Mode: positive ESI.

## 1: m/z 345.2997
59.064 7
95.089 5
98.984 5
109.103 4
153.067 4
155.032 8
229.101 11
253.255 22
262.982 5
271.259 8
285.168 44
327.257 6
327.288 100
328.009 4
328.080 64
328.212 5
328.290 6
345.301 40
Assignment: Composition C20H41O4+; not identified further. A better scan would help confirm this. It comes off at 3.3 min.

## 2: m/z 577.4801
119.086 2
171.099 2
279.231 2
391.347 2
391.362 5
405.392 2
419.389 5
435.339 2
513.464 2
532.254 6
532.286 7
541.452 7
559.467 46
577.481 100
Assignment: Ion formula probably C36H65O5+. It comes off at 3.1 min.

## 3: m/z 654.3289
525.180 12 C25H35O8P2+ loss of C8H19N
581.242 34 C29H43O8P2+ loss of C4H11N
637.305 100 C33H51O8P2+ loss of NH3
654.331 15 C33H54NO8P2+ (precursor)
Assignment: [M+NH4]+ of C33H50O8P2; best candidate, uncertain: CC(C)(C)c1ccc(OP2(=O)OCC3(CO2)COP(=O)(Oc2ccc(C(C)(C)C)cc2C(C)(C)C)OC3)c(C(C)(C)C)c1. Estimated probability 0.63. It comes off at 2.7 min.
Candidates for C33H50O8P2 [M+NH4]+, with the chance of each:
  63% CC(C)(C)c1ccc(OP2(=O)OCC3(CO2)COP(=O)(Oc2ccc(C(C)(C)C)cc2C(C)(C)C)OC3)c(C(C)(C)C)c1
  37% something else

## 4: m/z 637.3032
337.024 6
393.086 6 C15H23O8P2+
469.117 4 C21H27O8P2+ loss of C12H24
525.180 19 C25H35O8P2+ loss of C8H16
581.242 60 C29H43O8P2+ loss of C4H8
637.305 100 C33H51O8P2+ (precursor)
Assignment: Ion formula probably C33H51O8P2+. Another ion of the same compound would help confirm this. Estimated probability 0.76. It comes off at 2.6 min.

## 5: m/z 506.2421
147.020 8 C5H8O3P+
321.027 36 C11H15O7P2+ loss of C12H27N
377.092 100 C15H23O7P2+ loss of C8H19N
433.153 57 C19H31O7P2+ loss of C4H11N
489.215 96 C23H39O7P2+ loss of NH3
506.239 30 C23H42NO7P2+ (precursor)
Assignment: C23H42NO7P2+; most likely C23H38O7P2 as [M+NH4]+. No structure assigned. Estimated probability 0.81. It comes off at 2.2 min.
Candidates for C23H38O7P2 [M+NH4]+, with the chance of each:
  18% CC(C)(C)c1cc(C(C)(C)C)c(OP2OCC3(CO2)COP(=O)(O)OC3)c(C(C)(C)C)c1 (in silico)
  82% something else

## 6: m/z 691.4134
301.140 28 C16H22NaO4+
413.265 100 C24H38NaO4+
Assignment: Ion formula probably C40H60NaO8+. A better scan would help confirm this. Estimated probability 0.70. It comes off at 3.0 min.

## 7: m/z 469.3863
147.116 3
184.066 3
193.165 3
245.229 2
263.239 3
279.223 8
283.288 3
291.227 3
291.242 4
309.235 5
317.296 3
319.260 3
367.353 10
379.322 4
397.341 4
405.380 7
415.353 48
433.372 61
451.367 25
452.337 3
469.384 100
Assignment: Precursor loses 3 H2O to 415.353. Small ions: 147.116 C11H15+. It comes off at 1.3 min.

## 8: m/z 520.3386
124.999 4 C2H6O4P+
184.072 95 C5H15NO4P+
502.326 10 C26H49NO6P+ loss of H2O
520.338 100 C26H51NO7P+ (precursor)
Assignment: C26H51NO7P+; most likely C26H50NO7P as [M+H]+. No structure assigned. Likely class: Glycerophospholipids. Estimated probability 0.83. It comes off at 1.2 min.

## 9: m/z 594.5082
279.231 5 C18H31O2+
391.363 5
405.373 8 C27H49O2+ loss of C9H19NO3
513.462 5
523.449 8 C36H59O2+ loss of H9NO3
541.459 17 C36H61O3+ loss of 2 H2O + NH3
559.471 100 C36H63O4+ loss of H2O + NH3
577.479 75 C36H65O5+ loss of NH3
Assignment: C36H68NO5+; most likely C36H64O5 as [M+NH4]+. No structure assigned. Estimated probability 0.86. It comes off at 3.3 min.

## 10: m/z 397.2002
83.050 1
95.051 2
101.024 3 C4H5O3+
105.072 1
107.085 8 C8H11+
111.044 2 C6H7O2+
113.059 1 C6H9O2+
119.085 15 C9H11+
129.054 3 C6H9O3+
133.064 10 C9H9O+
133.101 2 C10H13+
135.080 24 C9H11O+
145.099 3
149.095 4 C10H13O+
156.095 1
157.100 3
161.097 2
171.116 4 C13H15+
173.096 2 C12H13O+
199.110 5
207.101 24 C12H15O3+ loss of C12H14O2
217.124 2
263.127 25 C15H19O4+ loss of C9H10O
380.309 1
397.201 100 C24H29O5+ (precursor)
Assignment: Ion formula probably C24H29O5+. Estimated probability 0.58. It comes off at 1.2 min.
Candidates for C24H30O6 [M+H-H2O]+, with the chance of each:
  10% Dimethyldibenzylidene sorbitol, Cc1ccc(C2OC3COC(c4ccc(C)c(C)c4)OC3C(C(O)CO)O2)cc1C
  3% Cc1cc(C)cc(C2OC3COC(c4cc(C)cc(C)c4)OC3C(C(O)CO)O2)c1
  87% something else

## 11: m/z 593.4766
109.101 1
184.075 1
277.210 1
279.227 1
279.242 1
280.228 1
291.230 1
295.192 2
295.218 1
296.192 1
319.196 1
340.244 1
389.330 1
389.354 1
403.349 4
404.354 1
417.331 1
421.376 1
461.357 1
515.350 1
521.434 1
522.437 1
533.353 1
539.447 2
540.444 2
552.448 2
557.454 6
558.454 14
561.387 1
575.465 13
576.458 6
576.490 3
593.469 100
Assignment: Precursor loses H2O to 575.465, 2 H2O to 557.454. It comes off at 2.3 min.

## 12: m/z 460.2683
119.085 25 C9H11+
135.080 7 C9H11O+
281.137 6 C15H21O5+ loss of C11H17NO
415.212 35 C24H31O6+ loss of C2H7N
443.209 11
460.269 100 C26H38NO6+ (precursor)
Assignment: Ion formula probably C26H38NO6+. Estimated probability 0.59. It comes off at 0.6 min.

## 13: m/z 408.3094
149.023 100 C8H5O3+
167.033 14 C8H7O4+
221.173 9
250.178 8
261.144 4
279.160 10 C16H23O4+ loss of C8H19N
391.284 62 C24H39O4+ loss of NH3
408.309 11 C24H42NO4+ (precursor)
Assignment: C24H42NO4+; most likely C24H38O4 as [M+NH4]+. No structure assigned. Likely class: Benzene and substituted derivatives. Estimated probability 0.87. It comes off at 3.3 min.
Candidates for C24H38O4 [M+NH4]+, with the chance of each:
  30% Bis(2-ethylhexyl) terephthalate, CCCCC(CC)COC(=O)c1ccc(C(=O)OCC(CC)CCCC)cc1
  9% bis(2-ethylhexyl) benzene-1,3-dicarboxylate, CCCCC(CC)COC(=O)c1cccc(C(=O)OCC(CC)CCCC)c1
  6% dioctyl benzene-1,4-dicarboxylate, CCCCCCCCOC(=O)c1ccc(C(=O)OCCCCCCCC)cc1
  4% bis(6-methylheptyl) benzene-1,3-dicarboxylate, CC(C)CCCCCOC(=O)c1cccc(C(=O)OCCCCCC(C)C)c1
  4% dioctyl benzene-1,3-dicarboxylate, CCCCCCCCOC(=O)c1cccc(C(=O)OCCCCCCCC)c1
  47% something else

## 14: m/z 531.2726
119.085 61 C9H11+
133.065 13 C9H9O+
235.149 4 C18H19+
243.101 3 C15H15O3+
263.127 8 C15H19O4+
307.117 6 C16H19O6+
397.200 14 C24H29O5+ loss of C9H10O
411.180 11 C24H27O6+ loss of C9H12
472.286 5
531.274 100 C33H39O6+ (precursor)
Assignment: Ion formula probably C33H39O6+. Another ion of the same compound would help confirm this. Estimated probability 0.86. It comes off at 2.2 min.

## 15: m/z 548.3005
119.085 55 C9H11+
133.065 15 C9H9O+
184.073 5
235.147 5 C18H19+
263.127 25 C15H19O4+
307.117 9 C16H19O6+
397.200 26 C24H29O5+ loss of C9H13NO
411.179 14 C24H27O6+ loss of C9H15N
489.234 8
531.272 100 C33H39O6+ loss of NH3
548.302 65 C33H42NO6+ (precursor)
Assignment: C33H42NO6+; most likely C33H38O6 as [M+NH4]+. No structure assigned. Estimated probability 0.89. It comes off at 2.1 min.

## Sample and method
Method: QTOF positive mode
Material: pooled human plasma standard
Run type: standard
Study: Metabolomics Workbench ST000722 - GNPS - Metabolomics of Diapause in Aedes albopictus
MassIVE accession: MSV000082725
